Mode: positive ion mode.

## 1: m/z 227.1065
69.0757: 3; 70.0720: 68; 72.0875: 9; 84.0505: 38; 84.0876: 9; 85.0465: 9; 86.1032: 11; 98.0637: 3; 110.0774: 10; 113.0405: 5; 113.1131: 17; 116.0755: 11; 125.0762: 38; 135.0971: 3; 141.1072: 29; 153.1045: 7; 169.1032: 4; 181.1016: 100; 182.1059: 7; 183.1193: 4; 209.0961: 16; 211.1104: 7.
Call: Losses from the precursor: H2O to 209.0961, CH2O2 to 181.1016, C3H2O3 to 141.1072. Formula: undetermined. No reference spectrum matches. tR 80 s.

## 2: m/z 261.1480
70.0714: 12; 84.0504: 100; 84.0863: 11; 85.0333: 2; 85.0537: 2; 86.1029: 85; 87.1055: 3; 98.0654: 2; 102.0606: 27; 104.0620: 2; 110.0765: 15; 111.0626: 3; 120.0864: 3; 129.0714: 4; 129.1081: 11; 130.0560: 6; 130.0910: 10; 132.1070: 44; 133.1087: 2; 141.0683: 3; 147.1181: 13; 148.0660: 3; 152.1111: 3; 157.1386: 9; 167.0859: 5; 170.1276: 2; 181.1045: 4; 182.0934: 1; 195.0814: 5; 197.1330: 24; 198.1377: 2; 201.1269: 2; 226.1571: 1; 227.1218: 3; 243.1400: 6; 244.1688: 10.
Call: Ion formula probably C11H21N2O5+. The call may need more than this one scan. Much of the strong signal is not assigned to this ion. tR 78 s.

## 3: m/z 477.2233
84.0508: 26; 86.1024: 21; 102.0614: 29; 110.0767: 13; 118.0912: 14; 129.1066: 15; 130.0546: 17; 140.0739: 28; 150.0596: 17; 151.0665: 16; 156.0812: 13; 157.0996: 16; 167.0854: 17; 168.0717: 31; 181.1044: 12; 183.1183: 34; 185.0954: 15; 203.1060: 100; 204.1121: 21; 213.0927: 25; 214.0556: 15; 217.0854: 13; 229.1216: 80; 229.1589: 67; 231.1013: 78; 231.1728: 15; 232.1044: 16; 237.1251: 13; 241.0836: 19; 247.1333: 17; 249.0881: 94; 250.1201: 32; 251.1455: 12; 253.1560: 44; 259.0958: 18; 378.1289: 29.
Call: Reads as calcium adduct ion (CaC15H39N3O11+). tR 89 s.

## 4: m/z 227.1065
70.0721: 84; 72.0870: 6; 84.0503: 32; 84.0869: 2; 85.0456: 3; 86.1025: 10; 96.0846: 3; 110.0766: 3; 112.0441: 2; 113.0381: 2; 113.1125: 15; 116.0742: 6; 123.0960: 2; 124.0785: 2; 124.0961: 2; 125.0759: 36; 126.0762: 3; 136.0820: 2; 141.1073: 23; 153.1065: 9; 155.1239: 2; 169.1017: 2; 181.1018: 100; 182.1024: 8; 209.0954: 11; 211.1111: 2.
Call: Losses from the precursor: H2O to 209.0954, CH2O2 to 181.1018, C3H2O3 to 141.1073. Formula: undetermined. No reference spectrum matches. tR 86 s.

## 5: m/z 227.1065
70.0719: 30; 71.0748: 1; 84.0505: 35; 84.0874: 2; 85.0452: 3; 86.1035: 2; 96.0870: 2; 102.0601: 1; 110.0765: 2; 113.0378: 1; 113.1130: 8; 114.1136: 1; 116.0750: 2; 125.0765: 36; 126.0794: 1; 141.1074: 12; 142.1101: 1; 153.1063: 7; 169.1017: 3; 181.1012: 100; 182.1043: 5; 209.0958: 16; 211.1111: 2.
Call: Losses from the precursor: H2O to 209.0958, CH2O2 to 181.1012. Formula: undetermined. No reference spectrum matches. tR 98 s.

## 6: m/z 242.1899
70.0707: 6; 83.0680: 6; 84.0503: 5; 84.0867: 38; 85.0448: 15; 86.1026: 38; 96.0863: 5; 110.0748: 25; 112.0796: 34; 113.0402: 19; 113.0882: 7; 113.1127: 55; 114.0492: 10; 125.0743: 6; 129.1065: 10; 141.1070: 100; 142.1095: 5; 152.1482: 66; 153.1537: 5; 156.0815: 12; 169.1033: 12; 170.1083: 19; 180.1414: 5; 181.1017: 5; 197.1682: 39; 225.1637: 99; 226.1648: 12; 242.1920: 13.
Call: Losses from the precursor: NH3 to 225.1637, CH3NO to 197.1682. Fragments with one fitting formula: 156.0815 C11H10N+. Formula: undetermined. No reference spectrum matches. tR 85 s.

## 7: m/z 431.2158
70.0721: 20; 86.1026: 9; 101.0769: 4; 102.0602: 5; 110.0775: 4; 115.0909: 4; 129.1075: 5; 130.0550: 7; 144.0862: 4; 146.0649: 19; 147.0806: 15 = C10H11O+; 148.0648: 9; 157.1020: 20 = C12H13+; 157.1396: 5; 159.0953: 5; 169.1372: 11; 183.1173: 5 = C14H15+; 185.0968: 23 = C13H13O+; 187.1121: 10 = C13H15O+; 188.0748: 100; 189.0790: 12; 197.1333: 9 = C15H17+; 198.1299: 4 = C14H16N+; 201.1290: 5 = C14H17O+; 203.1070: 6 = C13H15O2+; 205.1015: 22 = C16H13+; 217.0846: 6; 226.1211: 5; 229.1605: 6 = C16H21O+; 235.0964: 29; 244.1330: 21 = C15H18NO2+; 245.1352: 4; 314.1353: 5 = C13H20N3O6+; 332.1490: 53; 333.1524: 7; 431.2144: 11 = precursor.
Call: C18H31N4O8+; most likely C18H30N4O8 as [M+H]+. No structure assigned. tR 74 s.
Structure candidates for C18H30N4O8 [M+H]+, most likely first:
0.10 CC(C)C(N)C(=O)N1CCCC1C(=O)NC(CO)C(=O)NC(CCC(=O)O)C(=O)O (in silico)
0.90 other

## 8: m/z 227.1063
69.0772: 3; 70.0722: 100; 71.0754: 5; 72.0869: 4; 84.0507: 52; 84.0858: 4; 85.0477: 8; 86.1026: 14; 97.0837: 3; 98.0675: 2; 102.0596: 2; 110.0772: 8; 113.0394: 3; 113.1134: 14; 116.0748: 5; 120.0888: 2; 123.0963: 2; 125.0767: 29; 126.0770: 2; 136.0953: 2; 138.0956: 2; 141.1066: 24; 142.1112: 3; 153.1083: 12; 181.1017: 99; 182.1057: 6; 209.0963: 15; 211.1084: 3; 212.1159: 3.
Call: Losses from the precursor: H2O to 209.0963, CH2O2 to 181.1017, C3H2O3 to 141.1066. Formula: undetermined. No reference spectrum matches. tR 84 s.

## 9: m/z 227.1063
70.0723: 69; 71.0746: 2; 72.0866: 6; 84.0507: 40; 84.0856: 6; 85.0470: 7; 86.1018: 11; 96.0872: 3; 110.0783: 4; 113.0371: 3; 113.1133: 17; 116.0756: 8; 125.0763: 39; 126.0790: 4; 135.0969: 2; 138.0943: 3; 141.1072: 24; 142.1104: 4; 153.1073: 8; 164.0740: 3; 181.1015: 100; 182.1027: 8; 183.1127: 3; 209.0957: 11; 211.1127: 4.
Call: Losses from the precursor: H2O to 209.0957, CH2O2 to 181.1015. Formula: undetermined. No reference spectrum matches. tR 81 s.

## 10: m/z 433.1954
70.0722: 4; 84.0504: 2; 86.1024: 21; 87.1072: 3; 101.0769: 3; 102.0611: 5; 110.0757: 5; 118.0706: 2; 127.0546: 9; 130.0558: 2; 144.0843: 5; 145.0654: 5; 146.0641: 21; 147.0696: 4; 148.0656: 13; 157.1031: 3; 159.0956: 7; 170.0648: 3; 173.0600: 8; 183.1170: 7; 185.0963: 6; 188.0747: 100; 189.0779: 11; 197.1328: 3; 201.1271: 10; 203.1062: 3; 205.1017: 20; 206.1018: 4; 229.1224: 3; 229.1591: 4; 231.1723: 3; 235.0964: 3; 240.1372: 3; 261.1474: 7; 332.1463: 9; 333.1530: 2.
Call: Tentative formulas, best first: C26H29N2O2S+, score 0.14. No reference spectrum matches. tR 88 s.

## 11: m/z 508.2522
86.1035: 9; 110.0766: 100; 111.0801: 9; 156.0815: 6 = C11H10N+; 166.0664: 4 = C12H8N+; 169.0659: 4 = C12H9O+; 171.0819: 3; 181.1107: 4; 182.0487: 4; 188.0713: 3; 199.0777: 3; 201.1282: 4 = C14H17O+; 203.1064: 4; 207.1557: 7 = C6H19N6O2+; 209.1083: 10 = C14H13N2+; 210.1115: 4; 215.1392: 4 = C10H19N2O3+; 217.0909: 6; 227.0773: 4; 227.1174: 51 = C14H15N2O+; 228.1192: 9; 230.1149: 4; 244.0934: 3; 245.1450: 4; 247.1340: 4 = C15H19O3+; 251.1489: 3; 281.0236: 5; 281.1187: 5; 282.1462: 3; 299.0383: 4; 391.2122: 27; 392.2205: 8; 419.2071: 19; 420.2055: 6; 437.2166: 6 = C19H29N6O6+; 508.2536: 56 = precursor.
Call: Ion formula probably C22H34N7O7+. Another ion of the same compound would help confirm this. tR 93 s.

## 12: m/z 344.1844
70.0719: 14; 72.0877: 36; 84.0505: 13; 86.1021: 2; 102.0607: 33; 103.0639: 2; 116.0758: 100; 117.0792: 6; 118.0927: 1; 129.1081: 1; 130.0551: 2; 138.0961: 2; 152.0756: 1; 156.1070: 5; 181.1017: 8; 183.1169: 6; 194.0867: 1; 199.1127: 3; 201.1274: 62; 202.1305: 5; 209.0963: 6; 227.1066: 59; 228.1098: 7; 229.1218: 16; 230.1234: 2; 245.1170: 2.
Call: Ion formula probably C15H26N3O6+. Much of the strong signal is not assigned to this ion. tR 79 s.

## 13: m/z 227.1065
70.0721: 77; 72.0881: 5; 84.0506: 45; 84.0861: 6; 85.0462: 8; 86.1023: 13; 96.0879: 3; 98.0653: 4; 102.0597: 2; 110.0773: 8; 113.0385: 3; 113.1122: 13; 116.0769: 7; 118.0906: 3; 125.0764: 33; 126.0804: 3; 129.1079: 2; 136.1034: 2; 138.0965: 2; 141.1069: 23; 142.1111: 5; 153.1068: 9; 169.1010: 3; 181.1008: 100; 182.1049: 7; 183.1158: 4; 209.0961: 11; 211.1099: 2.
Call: Losses from the precursor: H2O to 209.0961, CH2O2 to 181.1008, C3H2O3 to 141.1069. Formula: undetermined. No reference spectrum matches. tR 79 s.

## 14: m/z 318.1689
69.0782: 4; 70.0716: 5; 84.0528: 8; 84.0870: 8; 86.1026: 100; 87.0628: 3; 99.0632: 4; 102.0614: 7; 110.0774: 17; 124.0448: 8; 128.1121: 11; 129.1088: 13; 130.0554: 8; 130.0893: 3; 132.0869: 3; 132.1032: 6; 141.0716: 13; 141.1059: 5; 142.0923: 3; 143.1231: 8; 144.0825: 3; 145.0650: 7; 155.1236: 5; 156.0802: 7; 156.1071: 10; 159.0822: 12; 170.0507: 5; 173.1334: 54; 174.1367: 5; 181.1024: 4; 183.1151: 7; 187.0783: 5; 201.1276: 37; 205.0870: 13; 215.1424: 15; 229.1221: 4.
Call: Ion formula probably C13H24N3O6+. The call may need more than this one scan. Much of the strong signal is not assigned to this ion. tR 76 s.

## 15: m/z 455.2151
70.0723: 27; 84.0512: 12; 86.1028: 24; 102.0587: 4; 110.0767: 9; 116.0757: 7; 129.1066: 3; 141.1056: 5; 148.0656: 4; 167.0843: 6 = C13H11+; 169.1001: 6 = C13H13+; 169.1395: 3; 180.0813: 4 = C13H10N+; 181.1019: 22 = C14H13+; 183.1158: 3; 183.1518: 4; 185.1682: 3; 195.0778: 7 = C9H11N2O3+; 209.0959: 82 = C15H13O+; 210.0971: 8; 211.1120: 31 = C15H15O+; 213.0918: 5 = C14H13O2+; 215.1432: 83 = C15H19O+; 216.1432: 11; 227.0830: 13 = C13H11N2O2+; 227.1056: 51; 228.1086: 9; 228.1364: 9; 229.1582: 100 = C16H21O+; 230.1163: 3; 230.1610: 11; 231.1748: 36 = C16H23O+; 241.0873: 5 = C15H13O3+; 242.1002: 3; 249.0880: 13 = C12H13N2O4+; 250.1174: 4 = C12H16N3O3+.
Call: Ion formula probably C20H31N4O8+. The call may need more than this one scan. tR 93 s.
Structure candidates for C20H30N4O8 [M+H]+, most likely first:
0.10 CC(C)C(NC(=O)C1CCCN1C(=O)C(CCC(=O)O)NC(=O)C1CCC(=O)N1)C(=O)O (in silico)
0.90 other

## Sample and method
Organism: Staphylococcus aureus
Acquired on: maXis
Preparation in this study: Untargeted reversed-phase C18 HRLC-MS/MS on a maXis instrument.
Sample: medium: RPMI; method: RP-C18 untargeted LC-MS/MS, maXis
Data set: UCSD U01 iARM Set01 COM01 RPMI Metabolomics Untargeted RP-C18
